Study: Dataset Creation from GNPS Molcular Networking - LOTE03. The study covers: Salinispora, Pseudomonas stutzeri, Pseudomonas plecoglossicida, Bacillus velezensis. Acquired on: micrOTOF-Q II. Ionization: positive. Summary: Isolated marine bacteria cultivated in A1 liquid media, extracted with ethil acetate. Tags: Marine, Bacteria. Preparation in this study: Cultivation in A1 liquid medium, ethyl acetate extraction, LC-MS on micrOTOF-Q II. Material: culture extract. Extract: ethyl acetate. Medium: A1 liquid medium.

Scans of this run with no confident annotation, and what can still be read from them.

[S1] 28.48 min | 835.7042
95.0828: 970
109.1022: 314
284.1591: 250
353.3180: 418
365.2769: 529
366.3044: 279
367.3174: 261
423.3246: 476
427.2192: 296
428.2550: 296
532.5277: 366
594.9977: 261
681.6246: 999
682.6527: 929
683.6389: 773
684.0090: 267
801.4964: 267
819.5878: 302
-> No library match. Formula: undetermined. Low-mass fragments fit 109.1022 C8H13+.

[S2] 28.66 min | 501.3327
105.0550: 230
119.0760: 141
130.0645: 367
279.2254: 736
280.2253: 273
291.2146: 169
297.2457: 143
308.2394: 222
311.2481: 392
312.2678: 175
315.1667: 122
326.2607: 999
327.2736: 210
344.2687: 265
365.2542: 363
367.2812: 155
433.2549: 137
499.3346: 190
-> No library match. Formula: undetermined. Low-mass fragments fit 105.0550 C4H9O3+.

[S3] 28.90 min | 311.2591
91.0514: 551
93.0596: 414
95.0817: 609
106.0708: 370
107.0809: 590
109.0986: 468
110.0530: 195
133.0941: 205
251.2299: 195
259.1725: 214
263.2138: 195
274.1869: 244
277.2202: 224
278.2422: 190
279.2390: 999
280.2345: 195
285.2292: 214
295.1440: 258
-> Ion formula probably C19H35O3+. Much of the strong signal is not assigned to this ion.

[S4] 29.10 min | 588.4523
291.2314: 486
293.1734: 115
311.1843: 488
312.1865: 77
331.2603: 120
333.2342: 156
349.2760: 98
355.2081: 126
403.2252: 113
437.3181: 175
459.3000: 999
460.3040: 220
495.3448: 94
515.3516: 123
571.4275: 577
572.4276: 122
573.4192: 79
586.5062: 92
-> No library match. Formula: undetermined. Losses from the precursor: NH3 to 571.4275.

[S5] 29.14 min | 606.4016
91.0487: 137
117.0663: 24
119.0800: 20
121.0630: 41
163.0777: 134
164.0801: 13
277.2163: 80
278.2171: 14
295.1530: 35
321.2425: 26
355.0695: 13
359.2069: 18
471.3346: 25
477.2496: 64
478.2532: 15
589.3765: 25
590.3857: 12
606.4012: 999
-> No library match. Formula: undetermined. Losses from the precursor: NH3 to 589.3765.

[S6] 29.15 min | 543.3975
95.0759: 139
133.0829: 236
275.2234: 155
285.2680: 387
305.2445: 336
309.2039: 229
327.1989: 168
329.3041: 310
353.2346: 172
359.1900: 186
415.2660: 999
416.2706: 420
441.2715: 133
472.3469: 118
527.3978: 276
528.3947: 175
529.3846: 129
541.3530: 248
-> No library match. Formula: undetermined.

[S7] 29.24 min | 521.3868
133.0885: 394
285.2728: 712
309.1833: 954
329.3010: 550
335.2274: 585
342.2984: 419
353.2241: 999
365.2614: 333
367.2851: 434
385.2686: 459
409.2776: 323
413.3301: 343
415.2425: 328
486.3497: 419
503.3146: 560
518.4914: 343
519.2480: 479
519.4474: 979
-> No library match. Formula: undetermined. Losses from the precursor: H2O + NH3 to 486.3497.

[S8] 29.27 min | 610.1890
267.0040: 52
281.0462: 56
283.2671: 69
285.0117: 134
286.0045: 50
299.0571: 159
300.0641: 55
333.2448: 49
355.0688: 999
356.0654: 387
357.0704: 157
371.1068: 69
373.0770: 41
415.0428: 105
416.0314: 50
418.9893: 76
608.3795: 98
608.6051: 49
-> Likely siloxane background ion.
